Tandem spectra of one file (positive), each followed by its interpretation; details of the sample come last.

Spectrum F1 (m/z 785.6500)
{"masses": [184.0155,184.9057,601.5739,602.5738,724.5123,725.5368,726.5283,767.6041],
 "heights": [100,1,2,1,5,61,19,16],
 "ann": ["C7H7NO3P+","","","","","","",""]}
ID: Likely the lipid SM 40:2;O2 (C45H89N2O6P, [M+H]+). This scan alone may not settle the call. RT = 1352 s

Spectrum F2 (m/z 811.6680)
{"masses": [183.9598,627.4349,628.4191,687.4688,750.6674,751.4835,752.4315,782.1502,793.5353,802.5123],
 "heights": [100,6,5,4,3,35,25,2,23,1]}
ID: Ion formula probably C47H92N2O6P+. This scan alone may not settle the call. Some main peaks are unassigned, so the spectrum may be mixed. RT = 1354 s

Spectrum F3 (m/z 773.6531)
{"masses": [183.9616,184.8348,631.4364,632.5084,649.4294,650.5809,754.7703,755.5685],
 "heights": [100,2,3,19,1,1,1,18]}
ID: Ion formula probably C44H90N2O6P+. This scan alone may not settle the call. Some main peaks are unassigned, so the spectrum may be mixed. RT = 1346 s

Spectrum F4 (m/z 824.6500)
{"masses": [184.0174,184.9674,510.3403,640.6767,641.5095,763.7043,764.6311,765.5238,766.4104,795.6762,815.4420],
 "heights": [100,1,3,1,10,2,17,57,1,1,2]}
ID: Ion formula probably C48H91NO7P+. This scan alone may not settle the call. RT = 1357 s

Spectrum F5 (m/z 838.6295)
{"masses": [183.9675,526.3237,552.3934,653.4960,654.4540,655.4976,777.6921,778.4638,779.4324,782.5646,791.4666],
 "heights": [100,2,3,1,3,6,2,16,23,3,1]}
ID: Ion formula probably C48H89NO8P+. Some main peaks are unassigned, so the spectrum may be mixed. RT = 1330 s

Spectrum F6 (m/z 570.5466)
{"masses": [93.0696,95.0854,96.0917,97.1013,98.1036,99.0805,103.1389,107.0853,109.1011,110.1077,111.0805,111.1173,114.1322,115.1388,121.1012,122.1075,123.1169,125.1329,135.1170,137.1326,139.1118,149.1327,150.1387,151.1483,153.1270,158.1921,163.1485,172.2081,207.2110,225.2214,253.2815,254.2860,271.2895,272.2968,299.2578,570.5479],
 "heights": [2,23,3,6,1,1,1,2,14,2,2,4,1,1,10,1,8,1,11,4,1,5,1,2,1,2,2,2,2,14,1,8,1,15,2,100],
 "ann": ["C7H9+","C7H11+","","C7H13+","","","","C8H11+","C8H13+","","C7H11O+","C8H15+","","","C9H13+","","C9H15+","C9H17+","C10H15+","C10H17+","C9H15O+","C11H17+","","C11H19+","C10H17O+","","C12H19+","","C15H27+","C15H29O+","","","","","C18H35O3+","C35H72NO4+ (precursor)"]}
ID: Ion formula probably C35H72NO4+. This scan alone may not settle the call. RT = 1358 s

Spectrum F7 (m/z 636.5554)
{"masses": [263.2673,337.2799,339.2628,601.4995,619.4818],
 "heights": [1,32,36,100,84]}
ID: Composition C39H74NO5+; not identified further. This scan alone may not settle the call. Some main peaks are unassigned, so the spectrum may be mixed. RT = 1343 s

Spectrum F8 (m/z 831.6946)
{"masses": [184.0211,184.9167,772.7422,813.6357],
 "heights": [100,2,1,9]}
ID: Ion formula probably C47H96N2O7P+. This scan alone may not settle the call. Some main peaks are unassigned, so the spectrum may be mixed. RT = 1352 s

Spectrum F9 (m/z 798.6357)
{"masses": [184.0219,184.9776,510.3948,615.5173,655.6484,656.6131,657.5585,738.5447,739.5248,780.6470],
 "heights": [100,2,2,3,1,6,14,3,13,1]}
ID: Ion formula probably C46H89NO7P+. This scan alone may not settle the call. Some main peaks are unassigned, so the spectrum may be mixed. RT = 1341 s

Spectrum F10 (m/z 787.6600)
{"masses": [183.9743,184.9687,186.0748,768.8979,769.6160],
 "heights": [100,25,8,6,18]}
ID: Ion formula probably C45H90N2O6P+. The selected precursor is its M+2 isotope peak. RT = 1338 s

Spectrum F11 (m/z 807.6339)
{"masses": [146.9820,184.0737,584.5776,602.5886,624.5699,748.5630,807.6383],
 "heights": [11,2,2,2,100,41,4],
 "ann": ["C2H5NaO4P+","","","","","C42H80NNaO6P+ (loss of C3H9N)","C45H89N2NaO6P+ (precursor)"]}
ID: A weak lead: SM 40:2;O2, C45H89N2O6P, [M+Na]+. RT = 1341 s

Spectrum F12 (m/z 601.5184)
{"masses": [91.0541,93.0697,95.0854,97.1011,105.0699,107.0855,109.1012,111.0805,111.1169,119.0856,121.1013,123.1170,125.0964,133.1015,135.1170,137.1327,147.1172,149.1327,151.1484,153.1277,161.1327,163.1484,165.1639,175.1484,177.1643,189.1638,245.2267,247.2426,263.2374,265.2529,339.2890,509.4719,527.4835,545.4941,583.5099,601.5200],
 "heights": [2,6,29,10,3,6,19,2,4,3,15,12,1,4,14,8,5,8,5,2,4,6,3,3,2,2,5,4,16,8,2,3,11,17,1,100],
 "ann": ["C7H7+","C7H9+","C7H11+","C7H13+","C8H9+","C8H11+","C8H13+","C7H11O+","C8H15+","C9H11+","C9H13+","C9H15+","C8H13O+","C10H13+","C10H15+","C10H17+","C11H15+","C11H17+","C11H19+","C10H17O+","C12H17+","C12H19+","C12H21+","C13H19+","C13H21+","C14H21+","C18H29+","C18H31+","C18H31O+","C18H33O+","C21H39O3+","C36H61O+ (loss of C3H8O3)","C36H63O2+ (loss of C3H6O2)","C36H65O3+ (loss of C3H4O)","C39H67O3+ (loss of H2O)","C39H69O4+ (precursor)"]}
ID: Ion formula probably C39H69O4+. RT = 1345 s

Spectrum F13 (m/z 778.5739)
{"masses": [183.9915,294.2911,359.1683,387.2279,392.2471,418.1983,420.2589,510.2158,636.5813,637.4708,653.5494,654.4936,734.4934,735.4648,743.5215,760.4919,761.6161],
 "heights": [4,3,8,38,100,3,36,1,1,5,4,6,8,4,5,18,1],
 "ann": ["","","","","C23H37O3P+•","","","","","","","","","","","",""]}
ID: Composition C45H81NO7P+; not identified further. This scan alone may not settle the call. RT = 1342 s

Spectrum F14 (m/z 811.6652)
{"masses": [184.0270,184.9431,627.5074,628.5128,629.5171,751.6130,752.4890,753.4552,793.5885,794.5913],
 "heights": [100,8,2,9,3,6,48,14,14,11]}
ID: Ion formula probably C47H92N2O6P+. This scan alone may not settle the call. RT = 1326 s

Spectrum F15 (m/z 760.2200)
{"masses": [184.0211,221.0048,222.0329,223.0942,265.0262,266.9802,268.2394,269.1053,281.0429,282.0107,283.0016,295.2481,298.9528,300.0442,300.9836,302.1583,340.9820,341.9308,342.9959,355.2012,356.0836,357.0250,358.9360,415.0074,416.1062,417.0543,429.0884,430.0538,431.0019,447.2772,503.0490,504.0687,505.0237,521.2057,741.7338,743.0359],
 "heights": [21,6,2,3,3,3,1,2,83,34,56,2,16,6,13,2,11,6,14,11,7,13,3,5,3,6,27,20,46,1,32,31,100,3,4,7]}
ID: Likely siloxane background ion. This scan alone may not settle the call. RT = 1356 s

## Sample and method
Sample origin: Homo sapiens
Instrument: LTQ Velos ETD
Study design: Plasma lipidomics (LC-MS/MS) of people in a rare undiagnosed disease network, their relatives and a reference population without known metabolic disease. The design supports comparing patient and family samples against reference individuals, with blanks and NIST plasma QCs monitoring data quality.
Method: LC-MS/MS lipidomics positive mode
Material: blood plasma
Clinical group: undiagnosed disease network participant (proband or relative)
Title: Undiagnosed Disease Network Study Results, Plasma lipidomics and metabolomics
